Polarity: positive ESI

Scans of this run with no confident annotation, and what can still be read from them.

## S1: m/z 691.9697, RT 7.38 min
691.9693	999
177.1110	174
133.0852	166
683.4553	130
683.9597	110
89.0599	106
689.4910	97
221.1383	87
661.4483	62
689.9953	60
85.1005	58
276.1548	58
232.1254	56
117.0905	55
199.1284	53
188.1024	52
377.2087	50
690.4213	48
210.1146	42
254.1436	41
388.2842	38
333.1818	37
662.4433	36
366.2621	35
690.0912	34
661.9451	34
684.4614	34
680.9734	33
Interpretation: Small ions: 89.0599 C4H9O2+, 85.1005 C6H13+. Commonly read as 89.0599 (polyethylene glycol unit), though other structures fit. No confident formula. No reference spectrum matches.

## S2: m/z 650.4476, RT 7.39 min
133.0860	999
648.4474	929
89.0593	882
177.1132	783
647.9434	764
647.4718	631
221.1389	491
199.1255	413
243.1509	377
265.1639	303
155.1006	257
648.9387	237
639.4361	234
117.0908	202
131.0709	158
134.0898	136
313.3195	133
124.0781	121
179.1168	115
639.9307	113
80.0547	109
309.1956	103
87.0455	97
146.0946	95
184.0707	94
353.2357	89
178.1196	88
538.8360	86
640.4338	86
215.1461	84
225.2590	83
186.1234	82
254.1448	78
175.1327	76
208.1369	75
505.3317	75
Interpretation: Small ions: 133.0860 C6H13O3+, 117.0908 C6H13O2+, 89.0593 C4H9O2+. Commonly read as 133.0860 (polyethylene glycol unit), 89.0593 (polyethylene glycol unit), though other structures fit. No confident formula. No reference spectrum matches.

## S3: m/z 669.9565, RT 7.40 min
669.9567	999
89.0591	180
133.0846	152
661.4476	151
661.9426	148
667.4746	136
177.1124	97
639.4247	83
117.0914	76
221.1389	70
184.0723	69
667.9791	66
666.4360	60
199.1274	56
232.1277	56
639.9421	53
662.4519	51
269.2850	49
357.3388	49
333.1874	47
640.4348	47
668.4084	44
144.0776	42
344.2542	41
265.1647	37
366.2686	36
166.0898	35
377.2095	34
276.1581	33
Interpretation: Small ions: 117.0914 C6H13O2+, 89.0591 C4H9O2+. Commonly read as 89.0591 (polyethylene glycol unit), though other structures fit. No confident formula. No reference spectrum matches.

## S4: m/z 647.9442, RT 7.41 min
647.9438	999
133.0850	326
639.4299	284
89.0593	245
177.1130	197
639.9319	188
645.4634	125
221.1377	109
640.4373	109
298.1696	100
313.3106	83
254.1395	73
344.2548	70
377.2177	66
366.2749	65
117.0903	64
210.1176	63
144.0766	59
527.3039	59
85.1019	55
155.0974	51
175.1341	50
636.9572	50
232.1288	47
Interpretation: Small ions: 144.0766 C5H10N3O2+, 89.0593 C4H9O2+. Commonly read as 89.0593 (polyethylene glycol unit), though other structures fit. No confident formula. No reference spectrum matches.

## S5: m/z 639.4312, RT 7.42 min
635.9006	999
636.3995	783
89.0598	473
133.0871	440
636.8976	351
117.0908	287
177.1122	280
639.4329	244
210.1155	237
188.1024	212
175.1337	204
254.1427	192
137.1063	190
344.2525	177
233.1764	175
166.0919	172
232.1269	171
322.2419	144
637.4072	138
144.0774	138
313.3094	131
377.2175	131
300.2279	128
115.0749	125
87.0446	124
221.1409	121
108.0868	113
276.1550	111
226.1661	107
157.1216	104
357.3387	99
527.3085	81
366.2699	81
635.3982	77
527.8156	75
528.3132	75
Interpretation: Small ions: 117.0908 C6H13O2+, 89.0598 C4H9O2+, 87.0446 C4H7O2+. Commonly read as 89.0598 (polyethylene glycol unit), though other structures fit. No confident formula. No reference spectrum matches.

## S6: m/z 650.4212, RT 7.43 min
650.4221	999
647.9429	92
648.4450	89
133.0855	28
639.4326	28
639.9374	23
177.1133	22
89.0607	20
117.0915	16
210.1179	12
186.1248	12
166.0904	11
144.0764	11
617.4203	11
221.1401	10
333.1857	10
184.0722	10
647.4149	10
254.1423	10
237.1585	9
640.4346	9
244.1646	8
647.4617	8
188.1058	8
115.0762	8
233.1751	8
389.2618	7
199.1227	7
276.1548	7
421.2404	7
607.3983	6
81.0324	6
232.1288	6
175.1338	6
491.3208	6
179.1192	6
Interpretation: Small ions: 144.0764 C5H10N3O2+, 133.0855 C6H13O3+, 117.0915 C6H13O2+. Commonly read as 133.0855 (polyethylene glycol unit), though other structures fit. No confident formula. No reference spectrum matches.

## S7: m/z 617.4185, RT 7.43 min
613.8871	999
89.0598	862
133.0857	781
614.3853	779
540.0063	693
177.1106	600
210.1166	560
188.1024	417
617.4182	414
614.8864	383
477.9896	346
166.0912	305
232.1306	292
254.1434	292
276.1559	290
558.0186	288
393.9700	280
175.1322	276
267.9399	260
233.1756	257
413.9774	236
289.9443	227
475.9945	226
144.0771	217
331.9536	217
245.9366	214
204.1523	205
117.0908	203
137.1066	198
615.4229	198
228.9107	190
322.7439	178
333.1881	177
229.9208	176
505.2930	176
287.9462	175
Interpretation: Small ions: 137.1066 C8H13N2+, 133.0857 C6H13O3+, 117.0908 C6H13O2+, 89.0598 C4H9O2+. Commonly read as 133.0857 (polyethylene glycol unit), 89.0598 (polyethylene glycol unit), though other structures fit. No confident formula. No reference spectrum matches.

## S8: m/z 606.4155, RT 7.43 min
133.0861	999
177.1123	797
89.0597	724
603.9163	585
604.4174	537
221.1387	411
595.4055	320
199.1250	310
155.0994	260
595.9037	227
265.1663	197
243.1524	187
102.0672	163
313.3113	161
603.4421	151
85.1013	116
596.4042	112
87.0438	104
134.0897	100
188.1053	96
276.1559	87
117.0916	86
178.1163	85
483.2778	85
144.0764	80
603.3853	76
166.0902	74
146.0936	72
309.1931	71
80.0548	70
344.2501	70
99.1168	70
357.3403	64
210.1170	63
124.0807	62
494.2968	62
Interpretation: Small ions: 144.0764 C5H10N3O2+, 133.0861 C6H13O3+, 99.1168 C7H15+, 89.0597 C4H9O2+, 87.0438 C4H7O2+, 85.1013 C6H13+. Commonly read as 133.0861 (polyethylene glycol unit), 89.0597 (polyethylene glycol unit), though other structures fit. No confident formula. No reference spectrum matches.

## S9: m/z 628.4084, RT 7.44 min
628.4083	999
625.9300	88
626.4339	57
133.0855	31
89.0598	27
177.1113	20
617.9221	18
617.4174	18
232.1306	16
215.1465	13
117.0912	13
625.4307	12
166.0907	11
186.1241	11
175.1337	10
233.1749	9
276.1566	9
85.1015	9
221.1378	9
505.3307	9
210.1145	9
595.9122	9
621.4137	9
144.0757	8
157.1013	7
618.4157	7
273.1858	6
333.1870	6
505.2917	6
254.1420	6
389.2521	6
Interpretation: Best ion formula, uncertain: C30H62NO10S+. This scan alone may not settle the call.

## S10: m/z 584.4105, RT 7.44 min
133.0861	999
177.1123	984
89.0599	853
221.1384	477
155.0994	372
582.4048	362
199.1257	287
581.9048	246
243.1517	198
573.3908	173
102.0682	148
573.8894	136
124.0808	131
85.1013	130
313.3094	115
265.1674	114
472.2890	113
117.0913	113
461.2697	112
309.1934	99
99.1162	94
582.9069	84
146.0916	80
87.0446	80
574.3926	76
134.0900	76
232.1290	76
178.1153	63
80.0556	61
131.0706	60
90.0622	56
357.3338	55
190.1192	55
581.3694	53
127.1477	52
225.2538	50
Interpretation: Small ions: 146.0916 C5H12N3O2+, 133.0861 C6H13O3+, 131.0706 C6H11O3+, 117.0913 C6H13O2+, 99.1162 C7H15+, 89.0599 C4H9O2+, 87.0446 C4H7O2+, 85.1013 C6H13+. Commonly read as 133.0861 (polyethylene glycol unit), 89.0599 (polyethylene glycol unit), though other structures fit. No confident formula. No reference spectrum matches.

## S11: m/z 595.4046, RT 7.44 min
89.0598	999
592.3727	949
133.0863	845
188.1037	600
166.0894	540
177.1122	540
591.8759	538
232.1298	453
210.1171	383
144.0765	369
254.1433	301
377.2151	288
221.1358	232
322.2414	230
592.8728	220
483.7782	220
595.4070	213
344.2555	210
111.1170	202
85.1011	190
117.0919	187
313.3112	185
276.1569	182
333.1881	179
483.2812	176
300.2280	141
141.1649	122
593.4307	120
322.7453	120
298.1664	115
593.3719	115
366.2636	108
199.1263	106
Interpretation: Small ions: 144.0765 C5H10N3O2+, 133.0863 C6H13O3+, 111.1170 C8H15+, 89.0598 C4H9O2+, 85.1011 C6H13+. Commonly read as 133.0863 (polyethylene glycol unit), 89.0598 (polyethylene glycol unit), though other structures fit. No confident formula. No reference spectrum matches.

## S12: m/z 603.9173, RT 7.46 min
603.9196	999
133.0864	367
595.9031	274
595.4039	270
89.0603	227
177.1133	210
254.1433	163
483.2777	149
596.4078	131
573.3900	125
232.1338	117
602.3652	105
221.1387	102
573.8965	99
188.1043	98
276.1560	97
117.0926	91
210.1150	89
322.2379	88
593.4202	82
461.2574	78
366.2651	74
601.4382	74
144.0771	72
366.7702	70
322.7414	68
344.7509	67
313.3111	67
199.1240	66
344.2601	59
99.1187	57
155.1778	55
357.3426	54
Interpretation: Small ions: 133.0864 C6H13O3+, 89.0603 C4H9O2+. Commonly read as 133.0864 (polyethylene glycol unit), 89.0603 (polyethylene glycol unit), though other structures fit. No confident formula. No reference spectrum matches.

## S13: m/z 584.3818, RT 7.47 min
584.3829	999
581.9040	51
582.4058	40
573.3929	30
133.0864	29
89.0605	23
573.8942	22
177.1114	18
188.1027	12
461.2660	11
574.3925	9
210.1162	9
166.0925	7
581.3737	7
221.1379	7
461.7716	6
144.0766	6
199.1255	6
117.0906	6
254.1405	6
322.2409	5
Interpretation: Small ions: 144.0766 C5H10N3O2+, 133.0864 C6H13O3+. Commonly read as 133.0864 (polyethylene glycol unit), though other structures fit. No confident formula. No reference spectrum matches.

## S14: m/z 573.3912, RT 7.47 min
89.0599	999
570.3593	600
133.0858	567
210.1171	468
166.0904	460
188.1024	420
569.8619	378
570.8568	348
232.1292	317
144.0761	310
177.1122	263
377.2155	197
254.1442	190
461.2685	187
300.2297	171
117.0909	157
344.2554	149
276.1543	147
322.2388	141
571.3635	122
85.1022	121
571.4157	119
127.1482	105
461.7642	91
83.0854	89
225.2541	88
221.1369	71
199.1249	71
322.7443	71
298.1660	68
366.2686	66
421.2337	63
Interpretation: Small ions: 144.0761 C5H10N3O2+, 133.0858 C6H13O3+, 127.1482 C9H19+, 117.0909 C6H13O2+, 89.0599 C4H9O2+, 83.0854 C6H11+. Commonly read as 133.0858 (polyethylene glycol unit), 89.0599 (polyethylene glycol unit), though other structures fit. No confident formula. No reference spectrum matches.

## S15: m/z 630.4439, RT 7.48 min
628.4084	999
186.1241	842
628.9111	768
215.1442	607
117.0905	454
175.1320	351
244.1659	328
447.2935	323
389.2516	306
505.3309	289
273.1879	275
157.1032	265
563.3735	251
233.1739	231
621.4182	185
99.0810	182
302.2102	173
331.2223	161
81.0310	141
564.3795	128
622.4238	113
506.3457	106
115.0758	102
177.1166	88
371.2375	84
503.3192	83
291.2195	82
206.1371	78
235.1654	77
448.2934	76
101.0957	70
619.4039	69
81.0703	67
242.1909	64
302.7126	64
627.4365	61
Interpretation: Small ions: 115.0758 C6H11O2+, 99.0810 C6H11O+, 81.0703 C6H9+. No confident formula. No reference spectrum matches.

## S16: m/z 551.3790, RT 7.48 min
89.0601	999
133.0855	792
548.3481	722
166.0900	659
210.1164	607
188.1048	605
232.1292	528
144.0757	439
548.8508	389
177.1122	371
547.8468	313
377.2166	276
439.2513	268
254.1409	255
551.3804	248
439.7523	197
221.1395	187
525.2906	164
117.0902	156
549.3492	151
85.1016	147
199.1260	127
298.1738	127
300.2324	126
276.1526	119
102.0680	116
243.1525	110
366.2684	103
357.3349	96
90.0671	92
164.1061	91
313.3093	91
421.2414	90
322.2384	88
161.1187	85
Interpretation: Small ions: 144.0757 C5H10N3O2+, 89.0601 C4H9O2+, 85.1016 C6H13+. Commonly read as 89.0601 (polyethylene glycol unit), though other structures fit. No confident formula. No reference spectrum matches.
